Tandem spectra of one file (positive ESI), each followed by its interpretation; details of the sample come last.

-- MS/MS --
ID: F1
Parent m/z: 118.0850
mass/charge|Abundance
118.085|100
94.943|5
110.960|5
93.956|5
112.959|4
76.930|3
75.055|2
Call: Best ion formula, uncertain: C5H12NO2+. A better scan would help confirm this. tR 776 s.

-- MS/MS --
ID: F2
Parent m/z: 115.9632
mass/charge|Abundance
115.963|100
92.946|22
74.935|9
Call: Reads as inorganic or metal-containing ion. A better scan would help confirm this. tR 790 s.

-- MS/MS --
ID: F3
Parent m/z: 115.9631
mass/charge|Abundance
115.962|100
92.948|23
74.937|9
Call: Reads as inorganic or metal-containing ion. A better scan would help confirm this. tR 791 s.

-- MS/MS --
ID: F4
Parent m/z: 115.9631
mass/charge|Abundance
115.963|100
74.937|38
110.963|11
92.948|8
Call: Reads as inorganic or metal-containing ion. A better scan would help confirm this. tR 792 s.

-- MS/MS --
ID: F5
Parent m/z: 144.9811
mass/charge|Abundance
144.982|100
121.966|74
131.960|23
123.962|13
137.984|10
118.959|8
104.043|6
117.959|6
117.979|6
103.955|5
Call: Reads as inorganic or metal-containing ion. tR 774 s.

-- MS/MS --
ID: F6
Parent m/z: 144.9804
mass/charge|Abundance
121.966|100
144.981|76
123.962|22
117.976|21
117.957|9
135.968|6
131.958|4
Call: Reads as inorganic or metal-containing ion. tR 771 s.

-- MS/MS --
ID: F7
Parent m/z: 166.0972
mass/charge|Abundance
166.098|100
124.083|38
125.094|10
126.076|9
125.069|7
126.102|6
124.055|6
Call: Best ion formula, uncertain: C8H12N3O+. A better scan would help confirm this. tR 796 s.

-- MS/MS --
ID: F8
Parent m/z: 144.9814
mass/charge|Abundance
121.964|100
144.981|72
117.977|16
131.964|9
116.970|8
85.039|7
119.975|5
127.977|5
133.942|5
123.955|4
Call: Reads as inorganic or metal-containing ion. A better scan would help confirm this. tR 772 s.

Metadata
Organism or sample type: Citrus sinensis
MS platform: maXis 4G
Study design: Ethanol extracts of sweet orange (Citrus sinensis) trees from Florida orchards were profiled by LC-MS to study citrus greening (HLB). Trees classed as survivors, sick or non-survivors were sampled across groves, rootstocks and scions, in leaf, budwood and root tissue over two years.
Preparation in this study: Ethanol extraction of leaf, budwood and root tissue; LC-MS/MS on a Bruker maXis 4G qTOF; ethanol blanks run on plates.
Health: Sick
Disease rating: 3.5
Genotype: rootstock Sour Orange
Extract: ethanol
Setting: orchard grove
Strain: Parson Brown scion
Material: Budwood
Study: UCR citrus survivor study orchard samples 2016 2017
